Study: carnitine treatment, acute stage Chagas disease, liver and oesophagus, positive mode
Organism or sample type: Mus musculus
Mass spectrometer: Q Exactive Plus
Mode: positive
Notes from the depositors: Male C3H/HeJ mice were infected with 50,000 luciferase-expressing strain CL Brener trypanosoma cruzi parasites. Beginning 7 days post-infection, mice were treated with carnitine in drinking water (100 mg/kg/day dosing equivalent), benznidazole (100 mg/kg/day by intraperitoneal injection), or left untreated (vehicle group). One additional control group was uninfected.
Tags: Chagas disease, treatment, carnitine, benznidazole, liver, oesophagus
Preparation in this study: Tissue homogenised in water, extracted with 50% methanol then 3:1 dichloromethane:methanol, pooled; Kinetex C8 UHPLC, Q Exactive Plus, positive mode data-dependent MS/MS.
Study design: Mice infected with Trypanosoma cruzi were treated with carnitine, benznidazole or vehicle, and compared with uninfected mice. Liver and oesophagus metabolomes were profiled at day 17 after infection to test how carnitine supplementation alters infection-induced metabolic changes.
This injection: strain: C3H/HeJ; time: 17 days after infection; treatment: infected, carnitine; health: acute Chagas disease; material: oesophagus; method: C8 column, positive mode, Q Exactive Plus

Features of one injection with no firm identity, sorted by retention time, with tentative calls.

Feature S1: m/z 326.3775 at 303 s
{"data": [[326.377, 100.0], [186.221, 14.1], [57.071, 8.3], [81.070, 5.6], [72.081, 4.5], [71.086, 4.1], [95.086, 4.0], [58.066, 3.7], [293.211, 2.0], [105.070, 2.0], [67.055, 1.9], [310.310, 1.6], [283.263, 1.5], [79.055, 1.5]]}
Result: Likely Didecyl-dimethylammonium, CCCCCCCCCC[N+](C)(C)CCCCCCCCCC or a close isomer (C22H48N, [M]+). Likely class: Organonitrogen compounds.
Peak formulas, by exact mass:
  57.071 C4H9+
  58.066 C3H8N+
  71.086 C5H11+
  72.081 C4H10N+
  186.221 C12H28N+
  326.377 precursor
Chance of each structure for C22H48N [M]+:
  Didecyl-dimethylammonium, CCCCCCCCCC[N+](C)(C)CCCCCCCCCC, p=0.88
  other, p=0.12

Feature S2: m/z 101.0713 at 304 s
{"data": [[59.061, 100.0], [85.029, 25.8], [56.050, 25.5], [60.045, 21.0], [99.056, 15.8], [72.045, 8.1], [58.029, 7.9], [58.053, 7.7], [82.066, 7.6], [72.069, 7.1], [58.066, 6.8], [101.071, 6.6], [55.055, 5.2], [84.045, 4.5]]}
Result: Likely formula C4H8N2O ([M+H]+, ion C4H9N2O+).
Peak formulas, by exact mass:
  56.050 C3H6N+ loss of CH3NO
  58.029 C2H4NO+ loss of C2H5N
  58.066 C3H8N+ loss of HNCO
  59.061 C2H7N2+ loss of C2H2O
  60.045 C2H6NO+ loss of C2H3N
  72.045 C3H6NO+ loss of CH3N
  84.045 C4H6NO+ loss of NH3
  101.071 precursor

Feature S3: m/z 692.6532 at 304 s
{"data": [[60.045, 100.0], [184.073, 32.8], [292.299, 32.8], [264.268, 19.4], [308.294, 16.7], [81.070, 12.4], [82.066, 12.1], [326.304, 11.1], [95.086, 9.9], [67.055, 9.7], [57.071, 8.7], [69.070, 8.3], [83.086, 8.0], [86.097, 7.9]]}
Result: By mass alone: 95.086 C7H11+, 86.097 C5H12N+, 83.086 C6H11+, 82.066 C5H8N+, 81.070 C6H9+, 69.070 C5H9+, 67.055 C5H7+, 60.045 C2H6NO+, 57.071 C4H9+.

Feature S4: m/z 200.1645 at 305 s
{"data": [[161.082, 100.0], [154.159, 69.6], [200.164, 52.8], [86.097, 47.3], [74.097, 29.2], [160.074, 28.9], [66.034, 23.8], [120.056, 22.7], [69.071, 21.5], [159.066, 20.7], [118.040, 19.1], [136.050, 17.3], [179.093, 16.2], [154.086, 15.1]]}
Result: Likely formula C11H21NO2 ([M+H]+, ion C11H22NO2+).
Peak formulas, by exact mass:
  66.034 C4H4N+
  69.071 C5H9+
  74.097 C4H12N+
  86.097 C5H12N+
  154.159 C10H20N+ loss of CH2O2
  200.164 precursor

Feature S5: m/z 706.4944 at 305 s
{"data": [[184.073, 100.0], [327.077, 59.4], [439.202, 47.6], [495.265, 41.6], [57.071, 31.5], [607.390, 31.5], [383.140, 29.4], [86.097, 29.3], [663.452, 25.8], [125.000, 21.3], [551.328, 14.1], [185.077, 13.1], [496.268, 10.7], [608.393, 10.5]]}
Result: By mass alone: 86.097 C5H12N+, 57.071 C4H9+.

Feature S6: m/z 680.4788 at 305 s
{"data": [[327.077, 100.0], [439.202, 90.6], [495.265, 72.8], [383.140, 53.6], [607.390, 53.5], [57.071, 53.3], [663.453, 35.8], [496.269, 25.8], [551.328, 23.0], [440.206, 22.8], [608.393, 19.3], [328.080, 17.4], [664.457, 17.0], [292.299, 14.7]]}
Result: Likely Tris(2,4-di-tert-butylphenyl)phosphate, CC(C)(C)c1ccc(OP(=O)(Oc2ccc(C(C)(C)C)cc2C(C)(C)C)Oc2ccc(C(C)(C)C)cc2C(C)(C)C)c(C(C)(C)C)c1 (C42H63O4P, [M+NH4]+). Likely class: Organic phosphoric acids and derivatives.
Peak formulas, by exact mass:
  57.071 C4H9+
  292.299 C20H38N+
  327.077 C18H16O4P+
  383.140 C22H24O4P+
  439.202 C26H32O4P+
  495.265 C30H40O4P+
  551.328 C34H48O4P+
  607.390 C38H56O4P+ loss of C4H11N
  663.453 C42H64O4P+ loss of NH3
Chance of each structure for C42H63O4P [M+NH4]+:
  Tris(2,4-di-tert-butylphenyl)phosphate, CC(C)(C)c1ccc(OP(=O)(Oc2ccc(C(C)(C)C)cc2C(C)(C)C)Oc2ccc(C(C)(C)C)cc2C(C)(C)C)c(C(C)(C)C)c1, p=0.72
  other, p=0.28

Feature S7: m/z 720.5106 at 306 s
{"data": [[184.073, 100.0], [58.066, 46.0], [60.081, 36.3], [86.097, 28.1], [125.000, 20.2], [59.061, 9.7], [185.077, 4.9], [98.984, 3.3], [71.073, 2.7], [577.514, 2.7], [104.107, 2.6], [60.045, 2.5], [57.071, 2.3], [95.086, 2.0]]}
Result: By mass alone: 86.097 C5H12N+, 60.081 C3H10N+, 59.061 C2H7N2+, 58.066 C3H8N+.

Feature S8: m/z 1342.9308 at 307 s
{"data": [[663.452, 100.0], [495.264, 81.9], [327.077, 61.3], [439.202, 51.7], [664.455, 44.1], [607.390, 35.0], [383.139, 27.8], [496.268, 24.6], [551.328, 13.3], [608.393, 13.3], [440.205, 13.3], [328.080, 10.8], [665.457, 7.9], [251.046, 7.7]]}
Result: Composition C84H130NO8P2+; not identified further. This ion alone may not settle the call.

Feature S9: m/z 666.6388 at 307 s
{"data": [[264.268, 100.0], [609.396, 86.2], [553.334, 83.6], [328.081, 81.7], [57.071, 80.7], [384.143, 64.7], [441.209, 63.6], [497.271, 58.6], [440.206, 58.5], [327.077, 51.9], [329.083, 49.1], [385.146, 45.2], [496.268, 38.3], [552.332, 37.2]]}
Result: Likely formula C42H83NO4 ([M+H]+, ion C42H84NO4+). Much of the strong signal is not assigned to this ion.

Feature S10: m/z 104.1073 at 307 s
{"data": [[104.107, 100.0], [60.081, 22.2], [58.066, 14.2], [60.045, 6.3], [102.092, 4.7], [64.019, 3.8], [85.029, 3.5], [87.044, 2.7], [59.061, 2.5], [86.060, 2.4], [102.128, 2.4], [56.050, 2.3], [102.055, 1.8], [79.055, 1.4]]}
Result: Ion formula probably C5H14NO+.
Peak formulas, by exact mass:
  56.050 C3H6N+ loss of C2H8O
  58.066 C3H8N+ loss of C2H6O
  60.045 C2H6NO+ loss of C3H8
  60.081 C3H10N+ loss of C2H4O
  104.107 precursor

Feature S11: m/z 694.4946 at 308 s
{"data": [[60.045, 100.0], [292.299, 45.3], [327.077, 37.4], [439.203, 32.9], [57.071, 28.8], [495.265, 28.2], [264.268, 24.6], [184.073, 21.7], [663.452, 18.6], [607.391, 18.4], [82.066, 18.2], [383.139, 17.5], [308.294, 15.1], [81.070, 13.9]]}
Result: Neutral losses: CH5N to 663.452. By mass alone: 82.066 C5H8N+, 81.070 C6H9+, 60.045 C2H6NO+, 57.071 C4H9+.

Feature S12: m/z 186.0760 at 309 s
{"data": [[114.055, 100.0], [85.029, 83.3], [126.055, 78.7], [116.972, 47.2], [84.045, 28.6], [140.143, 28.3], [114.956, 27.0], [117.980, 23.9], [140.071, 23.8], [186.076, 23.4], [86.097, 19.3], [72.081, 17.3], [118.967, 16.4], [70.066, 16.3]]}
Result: Ion formula probably C8H12NO4+. This ion alone may not settle the call.
Peak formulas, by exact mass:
  70.066 C4H8N+
  72.081 C4H10N+
  84.045 C4H6NO+
  85.029 C4H5O2+
  86.097 C5H12N+ loss of C3O4
  114.055 C5H8NO2+ loss of C3H4O2
  126.055 C6H8NO2+ loss of C2H4O2
  140.071 C7H10NO2+ loss of CH2O2

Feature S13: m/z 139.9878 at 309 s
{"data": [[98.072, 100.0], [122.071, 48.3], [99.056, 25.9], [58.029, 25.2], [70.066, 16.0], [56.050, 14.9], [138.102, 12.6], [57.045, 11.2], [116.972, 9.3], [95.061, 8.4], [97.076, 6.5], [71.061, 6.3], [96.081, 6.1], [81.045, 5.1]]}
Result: No confident match or formula.

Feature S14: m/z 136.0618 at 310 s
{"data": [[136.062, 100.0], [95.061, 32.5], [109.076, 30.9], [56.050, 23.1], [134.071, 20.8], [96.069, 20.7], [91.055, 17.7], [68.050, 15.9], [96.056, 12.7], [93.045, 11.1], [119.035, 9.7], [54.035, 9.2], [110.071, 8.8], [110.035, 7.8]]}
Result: Composition C5H6N5+; not identified further.

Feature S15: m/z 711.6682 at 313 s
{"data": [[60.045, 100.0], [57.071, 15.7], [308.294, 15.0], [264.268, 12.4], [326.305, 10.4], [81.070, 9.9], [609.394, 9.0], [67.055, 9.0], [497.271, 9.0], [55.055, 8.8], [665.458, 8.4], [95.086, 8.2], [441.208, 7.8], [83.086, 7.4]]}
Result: Probably Cer 44:1;O4, C44H87NO5, as [M+H]+. The selected precursor is its M+1 isotope peak.

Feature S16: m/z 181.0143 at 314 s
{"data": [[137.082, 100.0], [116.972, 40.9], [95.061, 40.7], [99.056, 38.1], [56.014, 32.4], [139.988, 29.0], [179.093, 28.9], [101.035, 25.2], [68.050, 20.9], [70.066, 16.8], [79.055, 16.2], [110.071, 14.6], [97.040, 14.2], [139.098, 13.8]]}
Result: By mass alone: 101.035 C3H5N2O2+.

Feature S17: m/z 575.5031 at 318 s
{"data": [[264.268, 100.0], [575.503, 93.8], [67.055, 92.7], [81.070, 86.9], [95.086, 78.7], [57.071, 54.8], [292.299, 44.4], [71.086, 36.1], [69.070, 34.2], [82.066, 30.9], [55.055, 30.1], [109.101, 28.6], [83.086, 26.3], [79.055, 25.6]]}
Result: Ion formula probably C37H67O4+. The call may need more than this one scan.
Peak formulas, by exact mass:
  55.055 C4H7+
  57.071 C4H9+
  67.055 C5H7+
  69.070 C5H9+
  71.086 C5H11+
  79.055 C6H7+
  81.070 C6H9+
  83.086 C6H11+
  95.086 C7H11+
  109.101 C8H13+
  575.503 precursor

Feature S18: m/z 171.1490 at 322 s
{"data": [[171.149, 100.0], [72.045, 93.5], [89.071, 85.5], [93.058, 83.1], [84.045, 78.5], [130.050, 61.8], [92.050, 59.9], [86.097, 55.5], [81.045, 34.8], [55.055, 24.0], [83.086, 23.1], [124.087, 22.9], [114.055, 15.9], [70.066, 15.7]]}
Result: Ion formula probably C9H19N2O+.
Peak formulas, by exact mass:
  55.055 C4H7+
  70.066 C4H8N+
  72.045 C3H6NO+ loss of C6H13N
  81.045 C4H5N2+ loss of C5H14O
  83.086 C6H11+ loss of C3H8N2O
  84.045 C4H6NO+ loss of C5H13N
  86.097 C5H12N+ loss of C4H7NO
  89.071 C3H9N2O+ loss of C6H10
  92.050 C6H6N+ loss of C3H13NO
  93.058 C6H7N+•
  171.149 precursor

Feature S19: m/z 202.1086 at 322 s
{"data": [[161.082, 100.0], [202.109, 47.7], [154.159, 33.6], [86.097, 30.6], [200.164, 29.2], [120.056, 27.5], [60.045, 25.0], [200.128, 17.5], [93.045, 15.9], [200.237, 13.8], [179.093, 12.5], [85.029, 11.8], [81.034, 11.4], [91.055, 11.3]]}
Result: Ion formula probably C10H12N5+. A better scan would help confirm this.

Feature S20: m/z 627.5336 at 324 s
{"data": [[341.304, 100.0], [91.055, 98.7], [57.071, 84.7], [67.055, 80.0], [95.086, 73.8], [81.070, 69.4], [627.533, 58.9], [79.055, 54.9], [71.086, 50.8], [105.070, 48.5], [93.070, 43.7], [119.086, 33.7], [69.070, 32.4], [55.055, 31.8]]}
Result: Ion formula probably C41H71O4+.
Peak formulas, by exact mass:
  55.055 C4H7+
  57.071 C4H9+
  67.055 C5H7+
  69.070 C5H9+
  71.086 C5H11+
  79.055 C6H7+
  81.070 C6H9+
  91.055 C7H7+
  93.070 C7H9+
  95.086 C7H11+
  105.070 C8H9+
  119.086 C9H11+
  341.304 C21H41O3+
  627.533 precursor

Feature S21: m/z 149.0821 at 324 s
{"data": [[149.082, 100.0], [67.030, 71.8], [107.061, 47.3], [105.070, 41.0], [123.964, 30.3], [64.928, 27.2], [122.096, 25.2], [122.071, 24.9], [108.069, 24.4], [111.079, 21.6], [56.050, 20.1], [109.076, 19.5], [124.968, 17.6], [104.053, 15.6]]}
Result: Likely formula C7H8N4 ([M+H]+, ion C7H9N4+).
Peak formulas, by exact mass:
  56.050 C3H6N+ loss of C4H3N3
  67.030 C3H3N2+ loss of C4H6N2
  107.061 C6H7N2+ loss of CH2N2
  108.069 C6H8N2+•
  109.076 C6H9N2+ loss of CN2
  122.071 C6H8N3+ loss of HCN
  149.082 precursor
Chance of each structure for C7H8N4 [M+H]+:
  (4,6-Dimethylpyrimidin-2-yl)cyanamide, Cc1cc(C)nc(NC#N)n1, p=0.12
  5,7-dimethyl-[1,2,4]triazolo[1,5-a]pyrimidine, Cc1cc(C)n2ncnc2n1, p=0.05
  (2,6-dimethylpyrimidin-4-yl)cyanamide, Cc1cc(NC#N)nc(C)n1, p=0.04
  other, p=0.79

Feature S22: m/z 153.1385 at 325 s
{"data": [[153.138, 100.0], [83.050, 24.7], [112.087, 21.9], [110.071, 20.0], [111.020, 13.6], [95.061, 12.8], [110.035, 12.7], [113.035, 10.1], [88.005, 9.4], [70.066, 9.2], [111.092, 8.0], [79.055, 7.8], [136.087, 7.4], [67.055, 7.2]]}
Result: Composition C9H17N2+; not identified further. A better scan would help confirm this.

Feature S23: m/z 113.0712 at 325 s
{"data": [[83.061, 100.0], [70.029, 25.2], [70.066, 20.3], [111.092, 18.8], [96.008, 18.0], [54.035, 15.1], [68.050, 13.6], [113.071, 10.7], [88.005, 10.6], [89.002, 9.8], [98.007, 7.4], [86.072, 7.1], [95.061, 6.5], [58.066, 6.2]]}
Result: Likely formula C5H8N2O ([M+H]+, ion C5H9N2O+).
Peak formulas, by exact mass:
  54.035 C3H4N+ loss of C2H5NO
  58.066 C3H8N+ loss of C2HNO
  68.050 C4H6N+ loss of CH3NO
  70.029 C3H4NO+ loss of C2H5N
  70.066 C4H8N+ loss of HNCO
  83.061 C4H7N2+ loss of CH2O
  95.061 C5H7N2+ loss of H2O
  113.071 precursor

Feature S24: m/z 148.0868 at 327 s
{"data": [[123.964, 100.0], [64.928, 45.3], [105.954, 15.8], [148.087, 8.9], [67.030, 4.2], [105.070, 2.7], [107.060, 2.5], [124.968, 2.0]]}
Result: Ion formula probably C8H10N3+. Much of the strong signal is not assigned to this ion.

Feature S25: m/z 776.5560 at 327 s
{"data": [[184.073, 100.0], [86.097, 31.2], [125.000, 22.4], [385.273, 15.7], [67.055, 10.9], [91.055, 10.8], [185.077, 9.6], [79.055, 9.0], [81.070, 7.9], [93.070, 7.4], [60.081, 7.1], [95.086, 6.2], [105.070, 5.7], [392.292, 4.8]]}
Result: Ion formula probably C45H79NO7P+.
Peak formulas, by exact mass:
  60.081 C3H10N+
  67.055 C5H7+
  79.055 C6H7+
  81.070 C6H9+
  86.097 C5H12N+
  91.055 C7H7+
  93.070 C7H9+
  95.086 C7H11+
  105.070 C8H9+
  125.000 C2H6O4P+
  184.073 C5H15NO4P+
  392.292 C20H43NO4P+

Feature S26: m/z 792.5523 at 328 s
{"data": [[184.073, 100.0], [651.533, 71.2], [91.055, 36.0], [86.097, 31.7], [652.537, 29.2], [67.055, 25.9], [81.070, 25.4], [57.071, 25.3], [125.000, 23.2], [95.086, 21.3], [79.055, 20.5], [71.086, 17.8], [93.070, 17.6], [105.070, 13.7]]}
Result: Ion formula probably C45H79NO8P+.
Peak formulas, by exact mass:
  57.071 C4H9+
  67.055 C5H7+
  71.086 C5H11+
  79.055 C6H7+
  81.070 C6H9+
  86.097 C5H12N+
  91.055 C7H7+
  93.070 C7H9+
  95.086 C7H11+
  105.070 C8H9+
  125.000 C2H6O4P+
  184.073 C5H15NO4P+

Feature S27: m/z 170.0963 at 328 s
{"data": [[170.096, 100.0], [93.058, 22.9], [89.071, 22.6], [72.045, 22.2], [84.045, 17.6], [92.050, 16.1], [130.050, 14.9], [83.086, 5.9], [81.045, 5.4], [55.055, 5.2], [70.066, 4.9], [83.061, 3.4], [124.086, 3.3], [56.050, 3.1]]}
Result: Composition C12H12N+; not identified further.

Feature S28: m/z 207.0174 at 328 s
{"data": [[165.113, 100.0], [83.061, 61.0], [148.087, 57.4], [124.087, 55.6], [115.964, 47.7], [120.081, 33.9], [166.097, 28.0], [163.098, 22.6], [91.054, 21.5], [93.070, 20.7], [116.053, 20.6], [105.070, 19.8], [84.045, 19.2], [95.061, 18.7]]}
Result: By mass alone: 95.061 C5H7N2+, 84.045 C4H6NO+, 83.061 C4H7N2+. Often a marker: 84.045 (glutamate or glutamine fragment); isomers are possible.

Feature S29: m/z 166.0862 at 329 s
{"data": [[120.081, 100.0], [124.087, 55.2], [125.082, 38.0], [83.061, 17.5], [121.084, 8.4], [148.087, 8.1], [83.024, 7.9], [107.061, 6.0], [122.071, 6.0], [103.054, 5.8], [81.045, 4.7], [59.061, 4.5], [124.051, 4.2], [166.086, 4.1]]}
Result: Likely Phenylalanine, NC(Cc1ccccc1)C(=O)O (C9H11NO2, [M+H]+).
